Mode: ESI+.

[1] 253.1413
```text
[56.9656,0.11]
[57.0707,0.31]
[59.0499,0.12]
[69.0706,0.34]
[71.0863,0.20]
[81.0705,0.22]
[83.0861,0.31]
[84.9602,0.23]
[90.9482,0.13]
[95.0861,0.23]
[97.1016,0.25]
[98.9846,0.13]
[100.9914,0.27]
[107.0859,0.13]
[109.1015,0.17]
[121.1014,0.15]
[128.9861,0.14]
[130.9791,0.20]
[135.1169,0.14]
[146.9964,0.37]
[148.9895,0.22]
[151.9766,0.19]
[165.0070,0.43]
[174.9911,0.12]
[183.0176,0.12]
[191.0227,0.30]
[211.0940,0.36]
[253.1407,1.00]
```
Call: Fragments with one fitting formula: 109.1015 C8H13+, 97.1016 C7H13+, 95.0861 C7H11+, 83.0861 C6H11+, 81.0705 C6H9+, 71.0863 C5H11+, 69.0706 C5H9+, 59.0499 C3H7O+, 57.0707 C4H9+. Observed at 29.6 min.

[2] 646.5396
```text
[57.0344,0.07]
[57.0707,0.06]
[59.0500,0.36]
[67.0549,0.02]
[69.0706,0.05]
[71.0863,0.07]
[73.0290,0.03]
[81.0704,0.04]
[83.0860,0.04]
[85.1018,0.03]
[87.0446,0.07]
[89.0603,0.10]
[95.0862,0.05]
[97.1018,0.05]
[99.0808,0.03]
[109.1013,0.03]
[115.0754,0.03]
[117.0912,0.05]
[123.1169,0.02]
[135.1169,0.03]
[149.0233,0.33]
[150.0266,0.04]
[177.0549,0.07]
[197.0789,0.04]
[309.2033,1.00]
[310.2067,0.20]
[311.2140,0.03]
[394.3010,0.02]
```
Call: Fragments with one fitting formula: 117.0912 C6H13O2+, 89.0603 C4H9O2+, 87.0446 C4H7O2+, 71.0863 C5H11+, 69.0706 C5H9+, 59.0500 C3H7O+, 57.0707 C4H9+. Observed at 29.6 min.

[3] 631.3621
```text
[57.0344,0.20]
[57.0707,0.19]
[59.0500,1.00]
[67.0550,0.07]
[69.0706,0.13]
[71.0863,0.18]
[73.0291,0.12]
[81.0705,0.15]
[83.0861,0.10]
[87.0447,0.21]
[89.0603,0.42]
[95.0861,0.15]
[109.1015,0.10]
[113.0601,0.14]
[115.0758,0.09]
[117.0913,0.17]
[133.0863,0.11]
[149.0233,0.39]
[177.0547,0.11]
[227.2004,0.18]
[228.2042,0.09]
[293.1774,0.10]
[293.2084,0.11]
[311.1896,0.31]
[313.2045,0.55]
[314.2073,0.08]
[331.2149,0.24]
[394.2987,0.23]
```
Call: Fragments with one fitting formula: 133.0863 C6H13O3+, 117.0913 C6H13O2+, 115.0758 C6H11O2+, 113.0601 C6H9O2+, 109.1015 C8H13+, 95.0861 C7H11+, 89.0603 C4H9O2+, 87.0447 C4H7O2+, 83.0861 C6H11+, 81.0705 C6H9+, 73.0291 C3H5O2+, 71.0863 C5H11+, 69.0706 C5H9+, 67.0550 C5H7+, 59.0500 C3H7O+. Observed at 29.7 min.

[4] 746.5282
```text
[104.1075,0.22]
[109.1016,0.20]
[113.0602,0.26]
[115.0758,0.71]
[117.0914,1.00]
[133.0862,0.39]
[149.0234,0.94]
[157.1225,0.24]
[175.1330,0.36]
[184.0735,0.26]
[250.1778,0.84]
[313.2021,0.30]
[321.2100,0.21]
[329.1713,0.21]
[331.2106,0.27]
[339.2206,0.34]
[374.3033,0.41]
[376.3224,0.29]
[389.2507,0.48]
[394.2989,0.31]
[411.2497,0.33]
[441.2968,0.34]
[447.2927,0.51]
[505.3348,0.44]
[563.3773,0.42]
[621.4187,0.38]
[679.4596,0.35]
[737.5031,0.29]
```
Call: Fragments with one fitting formula: 133.0862 C6H13O3+, 117.0914 C6H13O2+, 115.0758 C6H11O2+, 113.0602 C6H9O2+, 109.1016 C8H13+, 104.1075 C5H14NO+. Observed at 29.7 min.

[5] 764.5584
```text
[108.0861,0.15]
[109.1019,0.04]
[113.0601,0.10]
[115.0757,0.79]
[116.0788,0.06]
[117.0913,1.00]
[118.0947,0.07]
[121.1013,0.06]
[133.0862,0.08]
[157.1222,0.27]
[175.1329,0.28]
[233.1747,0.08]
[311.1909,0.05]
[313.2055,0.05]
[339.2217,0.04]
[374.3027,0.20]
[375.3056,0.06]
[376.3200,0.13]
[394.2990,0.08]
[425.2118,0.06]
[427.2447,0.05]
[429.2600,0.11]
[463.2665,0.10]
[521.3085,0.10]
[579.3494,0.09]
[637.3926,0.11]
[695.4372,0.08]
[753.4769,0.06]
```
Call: Fragments with one fitting formula: 133.0862 C6H13O3+, 121.1013 C9H13+, 117.0913 C6H13O2+, 115.0757 C6H11O2+, 113.0601 C6H9O2+. Observed at 29.7 min.

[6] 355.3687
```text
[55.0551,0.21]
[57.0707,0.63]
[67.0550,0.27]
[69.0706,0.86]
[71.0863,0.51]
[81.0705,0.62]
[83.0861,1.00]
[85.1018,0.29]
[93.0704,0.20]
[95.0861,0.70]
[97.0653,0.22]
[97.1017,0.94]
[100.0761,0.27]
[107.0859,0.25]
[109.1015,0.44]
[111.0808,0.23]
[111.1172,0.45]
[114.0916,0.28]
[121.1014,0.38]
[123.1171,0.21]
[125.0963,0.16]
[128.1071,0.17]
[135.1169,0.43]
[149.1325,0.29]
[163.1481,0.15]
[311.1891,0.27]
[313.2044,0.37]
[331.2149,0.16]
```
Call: Fragments with one fitting formula: 149.1325 C11H17+, 135.1169 C10H15+, 128.1071 C7H14NO+, 125.0963 C8H13O+, 123.1171 C9H15+, 121.1014 C9H13+, 114.0916 C6H12NO+, 111.1172 C8H15+, 111.0808 C7H11O+, 109.1015 C8H13+, 107.0859 C8H11+, 100.0761 C5H10NO+, 97.1017 C7H13+, 97.0653 C6H9O+, 95.0861 C7H11+, 93.0704 C7H9+, 85.1018 C6H13+, 83.0861 C6H11+, 81.0705 C6H9+, 71.0863 C5H11+, 69.0706 C5H9+, 67.0550 C5H7+, 57.0707 C4H9+. Observed at 29.7 min.

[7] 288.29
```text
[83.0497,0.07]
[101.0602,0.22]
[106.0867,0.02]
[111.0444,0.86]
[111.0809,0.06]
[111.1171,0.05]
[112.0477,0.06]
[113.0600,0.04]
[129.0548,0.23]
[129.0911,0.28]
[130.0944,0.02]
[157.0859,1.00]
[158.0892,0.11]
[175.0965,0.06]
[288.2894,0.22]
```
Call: Fragments with one fitting formula: 83.0497 C5H7O+. Observed at 29.7 min.

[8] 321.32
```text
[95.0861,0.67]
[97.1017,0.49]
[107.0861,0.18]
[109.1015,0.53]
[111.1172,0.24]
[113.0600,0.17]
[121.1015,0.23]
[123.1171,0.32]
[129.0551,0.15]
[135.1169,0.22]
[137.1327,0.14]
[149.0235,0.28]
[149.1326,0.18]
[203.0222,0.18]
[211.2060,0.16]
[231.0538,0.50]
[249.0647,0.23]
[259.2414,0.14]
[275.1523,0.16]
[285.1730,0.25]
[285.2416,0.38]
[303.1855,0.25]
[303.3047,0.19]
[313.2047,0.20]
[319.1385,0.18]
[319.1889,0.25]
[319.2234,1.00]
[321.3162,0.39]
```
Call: Fragments with one fitting formula: 121.1015 C9H13+, 113.0600 C6H9O2+, 111.1172 C8H15+, 109.1015 C8H13+, 107.0861 C8H11+, 97.1017 C7H13+, 95.0861 C7H11+. Observed at 29.7 min.

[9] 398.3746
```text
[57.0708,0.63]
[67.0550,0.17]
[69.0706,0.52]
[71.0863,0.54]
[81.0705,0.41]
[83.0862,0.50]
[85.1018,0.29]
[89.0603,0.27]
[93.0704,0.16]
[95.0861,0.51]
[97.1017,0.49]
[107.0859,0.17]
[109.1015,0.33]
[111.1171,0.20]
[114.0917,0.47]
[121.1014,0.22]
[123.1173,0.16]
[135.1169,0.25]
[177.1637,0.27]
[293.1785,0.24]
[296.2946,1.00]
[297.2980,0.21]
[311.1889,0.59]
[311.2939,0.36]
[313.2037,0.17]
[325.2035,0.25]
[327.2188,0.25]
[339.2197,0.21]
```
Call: Fragments with one fitting formula: 135.1169 C10H15+, 123.1173 C9H15+, 121.1014 C9H13+, 114.0917 C6H12NO+, 111.1171 C8H15+, 109.1015 C8H13+, 107.0859 C8H11+, 97.1017 C7H13+, 95.0861 C7H11+, 93.0704 C7H9+, 89.0603 C4H9O2+, 85.1018 C6H13+, 83.0862 C6H11+, 81.0705 C6H9+, 71.0863 C5H11+, 69.0706 C5H9+, 67.0550 C5H7+. Observed at 29.7 min.

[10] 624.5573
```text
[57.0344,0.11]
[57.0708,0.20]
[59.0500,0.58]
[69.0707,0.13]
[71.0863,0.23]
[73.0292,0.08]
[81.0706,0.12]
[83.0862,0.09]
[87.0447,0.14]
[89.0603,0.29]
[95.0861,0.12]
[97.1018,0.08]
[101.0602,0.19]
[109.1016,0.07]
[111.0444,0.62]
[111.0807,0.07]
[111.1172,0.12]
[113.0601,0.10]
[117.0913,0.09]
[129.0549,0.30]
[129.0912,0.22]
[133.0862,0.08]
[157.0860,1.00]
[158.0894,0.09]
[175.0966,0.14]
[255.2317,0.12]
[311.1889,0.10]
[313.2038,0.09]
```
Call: Fragments with one fitting formula: 133.0862 C6H13O3+, 129.0912 C7H13O2+, 129.0549 C6H9O3+, 117.0913 C6H13O2+, 113.0601 C6H9O2+, 111.1172 C8H15+, 111.0807 C7H11O+, 111.0444 C6H7O2+, 109.1016 C8H13+, 101.0602 C5H9O2+, 97.1018 C7H13+, 95.0861 C7H11+, 89.0603 C4H9O2+, 87.0447 C4H7O2+, 83.0862 C6H11+, 81.0706 C6H9+, 73.0292 C3H5O2+, 71.0863 C5H11+, 69.0707 C5H9+, 59.0500 C3H7O+. Observed at 29.7 min.

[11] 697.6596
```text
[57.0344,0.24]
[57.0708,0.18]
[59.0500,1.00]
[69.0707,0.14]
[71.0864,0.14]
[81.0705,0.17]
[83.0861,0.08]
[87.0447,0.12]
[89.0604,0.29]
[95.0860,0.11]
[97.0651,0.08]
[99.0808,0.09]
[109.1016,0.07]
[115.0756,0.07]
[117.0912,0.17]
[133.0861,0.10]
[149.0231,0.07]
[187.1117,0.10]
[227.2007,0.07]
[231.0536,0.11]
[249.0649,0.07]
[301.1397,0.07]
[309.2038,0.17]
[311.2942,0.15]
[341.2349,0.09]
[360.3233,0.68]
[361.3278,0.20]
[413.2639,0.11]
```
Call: Fragments with one fitting formula: 133.0861 C6H13O3+, 117.0912 C6H13O2+, 115.0756 C6H11O2+, 109.1016 C8H13+, 99.0808 C6H11O+, 97.0651 C6H9O+, 95.0860 C7H11+, 89.0604 C4H9O2+, 87.0447 C4H7O2+, 83.0861 C6H11+, 81.0705 C6H9+, 71.0864 C5H11+, 69.0707 C5H9+, 59.0500 C3H7O+. Observed at 29.7 min.

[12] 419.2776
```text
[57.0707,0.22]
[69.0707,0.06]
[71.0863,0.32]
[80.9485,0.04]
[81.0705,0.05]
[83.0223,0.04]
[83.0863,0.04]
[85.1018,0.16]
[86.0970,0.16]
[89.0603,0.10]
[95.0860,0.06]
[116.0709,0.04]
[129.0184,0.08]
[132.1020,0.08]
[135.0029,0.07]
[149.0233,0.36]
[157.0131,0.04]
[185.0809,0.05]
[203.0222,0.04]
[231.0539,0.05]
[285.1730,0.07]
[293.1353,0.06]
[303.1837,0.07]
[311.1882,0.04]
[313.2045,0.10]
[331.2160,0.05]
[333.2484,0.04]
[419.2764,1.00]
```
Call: Fragments with one fitting formula: 116.0709 C5H10NO2+, 95.0860 C7H11+, 89.0603 C4H9O2+, 86.0970 C5H12N+, 85.1018 C6H13+, 83.0863 C6H11+, 81.0705 C6H9+, 71.0863 C5H11+, 69.0707 C5H9+. Observed at 29.7 min.

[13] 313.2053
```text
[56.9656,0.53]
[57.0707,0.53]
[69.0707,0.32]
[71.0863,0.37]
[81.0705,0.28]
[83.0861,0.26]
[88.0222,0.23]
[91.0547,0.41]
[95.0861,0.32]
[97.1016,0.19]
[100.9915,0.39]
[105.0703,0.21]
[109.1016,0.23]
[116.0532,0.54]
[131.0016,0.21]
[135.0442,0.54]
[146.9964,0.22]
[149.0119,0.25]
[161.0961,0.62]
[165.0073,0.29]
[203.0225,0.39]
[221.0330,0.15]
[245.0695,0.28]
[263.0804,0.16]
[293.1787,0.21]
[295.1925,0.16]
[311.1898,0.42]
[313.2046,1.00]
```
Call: Fragments with one fitting formula: 109.1016 C8H13+, 105.0703 C8H9+, 97.1016 C7H13+, 95.0861 C7H11+, 91.0547 C7H7+, 83.0861 C6H11+, 81.0705 C6H9+, 71.0863 C5H11+, 69.0707 C5H9+, 57.0707 C4H9+. Observed at 29.7 min.

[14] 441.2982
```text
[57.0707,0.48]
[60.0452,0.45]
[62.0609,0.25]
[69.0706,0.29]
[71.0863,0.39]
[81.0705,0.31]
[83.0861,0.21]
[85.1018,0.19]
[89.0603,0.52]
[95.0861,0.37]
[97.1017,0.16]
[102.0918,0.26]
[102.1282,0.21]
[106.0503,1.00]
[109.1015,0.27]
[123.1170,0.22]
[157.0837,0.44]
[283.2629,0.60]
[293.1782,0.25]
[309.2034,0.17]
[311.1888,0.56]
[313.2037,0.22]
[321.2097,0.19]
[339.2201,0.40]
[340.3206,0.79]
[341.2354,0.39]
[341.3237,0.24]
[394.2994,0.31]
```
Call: Fragments with one fitting formula: 123.1170 C9H15+, 109.1015 C8H13+, 106.0503 C3H8NO3+, 102.1282 C6H16N+, 102.0918 C5H12NO+, 97.1017 C7H13+, 95.0861 C7H11+, 89.0603 C4H9O2+, 85.1018 C6H13+, 83.0861 C6H11+, 81.0705 C6H9+, 71.0863 C5H11+, 69.0706 C5H9+, 62.0609 C2H8NO+, 60.0452 C2H6NO+, 57.0707 C4H9+. Observed at 29.7 min.

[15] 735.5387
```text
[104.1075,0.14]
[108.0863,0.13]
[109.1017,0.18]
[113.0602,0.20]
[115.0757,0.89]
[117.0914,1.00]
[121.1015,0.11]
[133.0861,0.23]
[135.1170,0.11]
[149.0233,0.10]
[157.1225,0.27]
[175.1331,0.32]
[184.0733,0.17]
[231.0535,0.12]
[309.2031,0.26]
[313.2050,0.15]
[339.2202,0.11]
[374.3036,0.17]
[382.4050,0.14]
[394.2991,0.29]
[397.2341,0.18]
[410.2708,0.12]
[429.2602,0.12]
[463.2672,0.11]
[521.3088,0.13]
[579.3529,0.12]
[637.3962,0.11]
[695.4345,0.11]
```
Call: Fragments with one fitting formula: 135.1170 C10H15+, 133.0861 C6H13O3+, 121.1015 C9H13+, 117.0914 C6H13O2+, 115.0757 C6H11O2+, 113.0602 C6H9O2+, 109.1017 C8H13+, 104.1075 C5H14NO+. Observed at 29.7 min.

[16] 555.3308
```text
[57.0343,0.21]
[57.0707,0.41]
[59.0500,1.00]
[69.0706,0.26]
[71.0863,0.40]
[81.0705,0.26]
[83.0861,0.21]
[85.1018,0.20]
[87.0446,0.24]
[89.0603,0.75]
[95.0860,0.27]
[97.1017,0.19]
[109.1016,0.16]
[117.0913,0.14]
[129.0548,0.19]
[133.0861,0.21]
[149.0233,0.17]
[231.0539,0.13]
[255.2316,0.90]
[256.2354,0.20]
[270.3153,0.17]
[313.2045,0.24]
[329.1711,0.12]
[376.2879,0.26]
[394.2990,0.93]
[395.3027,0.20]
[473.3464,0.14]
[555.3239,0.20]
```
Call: Fragments with one fitting formula: 133.0861 C6H13O3+, 129.0548 C6H9O3+, 117.0913 C6H13O2+, 109.1016 C8H13+, 97.1017 C7H13+, 95.0860 C7H11+, 89.0603 C4H9O2+, 87.0446 C4H7O2+, 85.1018 C6H13+, 83.0861 C6H11+, 81.0705 C6H9+, 71.0863 C5H11+, 69.0706 C5H9+, 59.0500 C3H7O+, 57.0707 C4H9+, 57.0343 C3H5O+. Observed at 29.7 min.

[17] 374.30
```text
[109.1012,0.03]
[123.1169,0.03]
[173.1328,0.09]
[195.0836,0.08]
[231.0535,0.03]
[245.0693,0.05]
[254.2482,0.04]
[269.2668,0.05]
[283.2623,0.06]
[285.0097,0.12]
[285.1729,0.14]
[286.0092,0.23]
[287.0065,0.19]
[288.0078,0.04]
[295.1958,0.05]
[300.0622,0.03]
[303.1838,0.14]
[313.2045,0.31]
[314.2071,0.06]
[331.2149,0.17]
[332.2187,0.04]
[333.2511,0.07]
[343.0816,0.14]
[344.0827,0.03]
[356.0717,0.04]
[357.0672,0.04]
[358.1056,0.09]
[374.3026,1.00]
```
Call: Fragments with one fitting formula: 173.1328 C13H17+, 123.1169 C9H15+, 109.1012 C8H13+. Observed at 29.7 min.

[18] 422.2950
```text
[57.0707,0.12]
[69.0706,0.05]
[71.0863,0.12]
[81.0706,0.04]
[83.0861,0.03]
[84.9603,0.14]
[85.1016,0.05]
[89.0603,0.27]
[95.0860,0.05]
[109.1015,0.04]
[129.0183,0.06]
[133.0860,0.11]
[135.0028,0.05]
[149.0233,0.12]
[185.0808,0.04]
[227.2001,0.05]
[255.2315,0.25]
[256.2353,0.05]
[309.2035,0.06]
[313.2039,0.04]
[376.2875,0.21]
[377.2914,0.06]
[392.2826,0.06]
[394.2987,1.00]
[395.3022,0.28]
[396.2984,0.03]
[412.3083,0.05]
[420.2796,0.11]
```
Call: Fragments with one fitting formula: 89.0603 C4H9O2+, 85.1016 C6H13+, 71.0863 C5H11+, 57.0707 C4H9+. Observed at 29.7 min.

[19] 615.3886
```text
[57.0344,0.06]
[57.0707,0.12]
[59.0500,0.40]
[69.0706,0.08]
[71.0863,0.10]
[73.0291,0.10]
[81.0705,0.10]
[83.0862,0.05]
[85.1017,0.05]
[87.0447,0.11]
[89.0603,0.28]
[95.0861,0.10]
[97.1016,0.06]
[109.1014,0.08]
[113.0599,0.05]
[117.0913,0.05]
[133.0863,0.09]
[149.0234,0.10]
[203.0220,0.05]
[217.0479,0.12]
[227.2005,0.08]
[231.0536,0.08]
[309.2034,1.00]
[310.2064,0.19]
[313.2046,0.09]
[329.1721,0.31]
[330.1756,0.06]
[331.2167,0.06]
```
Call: Fragments with one fitting formula: 133.0863 C6H13O3+, 113.0599 C6H9O2+, 109.1014 C8H13+, 97.1016 C7H13+, 95.0861 C7H11+, 89.0603 C4H9O2+, 87.0447 C4H7O2+, 83.0862 C6H11+, 81.0705 C6H9+, 73.0291 C3H5O2+, 71.0863 C5H11+, 69.0706 C5H9+, 59.0500 C3H7O+. Observed at 29.7 min.

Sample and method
Organism or sample type: Theonella swinhoei
Mass spectrometer: Q Exactive
Preparation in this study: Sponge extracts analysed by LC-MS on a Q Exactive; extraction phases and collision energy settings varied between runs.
Dataset: Theonella swinhoei (white chemotype)
